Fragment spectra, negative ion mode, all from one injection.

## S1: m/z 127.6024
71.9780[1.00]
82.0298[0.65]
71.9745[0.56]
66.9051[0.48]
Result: Likely inorganic or metal-containing ion. The spectrum may be mixed. Observed at 17.6 min. CE 37.

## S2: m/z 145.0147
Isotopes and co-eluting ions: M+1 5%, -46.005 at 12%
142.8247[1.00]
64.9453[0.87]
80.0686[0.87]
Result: Composition C5H5O5-; not identified further. Some main peaks are unassigned, so the spectrum may be mixed. Observed at 17.7 min. CE 37.

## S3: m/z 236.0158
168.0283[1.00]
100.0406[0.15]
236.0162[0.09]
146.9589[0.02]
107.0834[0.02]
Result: Probably not a sample metabolite as such: salt cluster ion, C6H8NO6Na2-. This scan alone may not settle the call. Observed at 17.7 min. CE 37.

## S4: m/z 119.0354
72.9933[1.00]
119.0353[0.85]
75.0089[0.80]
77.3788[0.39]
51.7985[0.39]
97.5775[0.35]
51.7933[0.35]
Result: Losses from the precursor: C2H6O to 72.9933. Composition C4H7O4-; not identified further. Observed at 17.7 min. CE 37.

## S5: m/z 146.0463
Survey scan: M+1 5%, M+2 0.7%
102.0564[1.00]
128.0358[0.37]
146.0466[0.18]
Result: Losses from the precursor: H2O to 128.0358, CO2 to 102.0564. Assigned ions: 128.0358 C5H6NO3-, 102.0564 C4H8NO2-. Tentatively glutamic acid, NC(CCC(=O)O)C(=O)O (C5H9NO4, [M-H]-). Likely class: Carboxylic acids and derivatives. Observed at 17.7 min. CE 37.
Candidates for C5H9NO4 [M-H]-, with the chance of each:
glutamic acid, NC(CCC(=O)O)C(=O)O: 51%
something else: 49%

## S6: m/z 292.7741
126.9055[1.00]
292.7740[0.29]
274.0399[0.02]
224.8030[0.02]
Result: Likely inorganic or metal-containing ion. Observed at 17.7 min. CE 37.

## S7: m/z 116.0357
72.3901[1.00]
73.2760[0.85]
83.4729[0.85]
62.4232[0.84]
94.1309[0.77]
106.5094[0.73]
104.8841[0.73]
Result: Ion formula probably C4H6NO3-. This scan alone may not settle the call. Some main peaks are unassigned, so the spectrum may be mixed. Observed at 17.8 min. CE 37.

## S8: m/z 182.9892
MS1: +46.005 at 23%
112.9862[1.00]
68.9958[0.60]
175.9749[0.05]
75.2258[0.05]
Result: Composition C3HF6O2-; not identified further. Observed at 17.8 min. CE 37.

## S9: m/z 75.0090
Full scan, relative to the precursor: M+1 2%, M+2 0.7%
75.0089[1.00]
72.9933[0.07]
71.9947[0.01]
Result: Ion formula probably C2H3O3-. May be an in-source fragment. Observed at 17.8 min. CE 37.

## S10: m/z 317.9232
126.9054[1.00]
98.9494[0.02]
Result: Likely inorganic or metal-containing ion. Observed at 17.8 min. CE 37.

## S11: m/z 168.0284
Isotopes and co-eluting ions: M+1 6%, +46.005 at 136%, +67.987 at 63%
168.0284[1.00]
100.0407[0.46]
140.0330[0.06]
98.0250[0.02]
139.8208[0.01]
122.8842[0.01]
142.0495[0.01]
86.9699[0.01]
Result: Losses from the precursor: CO to 140.0330. [M+Na-2H]- of C5H9NO4, probably glutamic acid, NC(CCC(=O)O)C(=O)O. Another ion of the same compound would help confirm this. Observed at 17.8 min. CE 37.

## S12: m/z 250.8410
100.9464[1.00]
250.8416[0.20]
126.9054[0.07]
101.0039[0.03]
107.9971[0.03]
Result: Likely inorganic or metal-containing ion. Observed at 17.8 min. CE 37.

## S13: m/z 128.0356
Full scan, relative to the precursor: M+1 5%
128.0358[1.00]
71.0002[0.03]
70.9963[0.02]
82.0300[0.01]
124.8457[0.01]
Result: Losses from the precursor: CH2O2 to 82.0300. Composition C5H6NO3-; not identified further. Observed at 17.8 min. CE 37.

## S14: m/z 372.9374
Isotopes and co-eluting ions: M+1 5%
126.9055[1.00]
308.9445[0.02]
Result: Likely inorganic or metal-containing ion. Observed at 17.8 min. CE 37.

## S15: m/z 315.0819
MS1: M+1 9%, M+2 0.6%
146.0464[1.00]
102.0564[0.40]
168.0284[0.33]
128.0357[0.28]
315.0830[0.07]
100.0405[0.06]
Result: No formula scored well. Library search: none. Observed at 17.8 min. CE 37.

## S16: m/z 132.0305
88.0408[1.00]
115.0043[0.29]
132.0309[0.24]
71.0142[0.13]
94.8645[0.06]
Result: Losses from the precursor: NH3 to 115.0043, CO2 to 88.0408. [M-H]- of C4H7NO4, probably Aspartic acid, NC(CC(=O)O)C(=O)O. Likely class: Carboxylic acids and derivatives. Observed at 17.9 min. CE 37.
Candidates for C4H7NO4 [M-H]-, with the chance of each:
Aspartic acid, NC(CC(=O)O)C(=O)O: 87%
something else: 13%

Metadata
Species: Mus musculus
Mass spectrometer: Thermo Q Exactive Plus Orbitrap
Material: primary hepatocytes
Time: 60 min after glutamine
Treatment: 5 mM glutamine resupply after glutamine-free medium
Genotype: wild type
This injection: chromatography: Other; HILICpak VT50 2D column (150 mm x 2.0 mm, 5 µm particle size, Shodex, Japan)
Title: GLS2KO vs WT mouse hepatocytes
Accession: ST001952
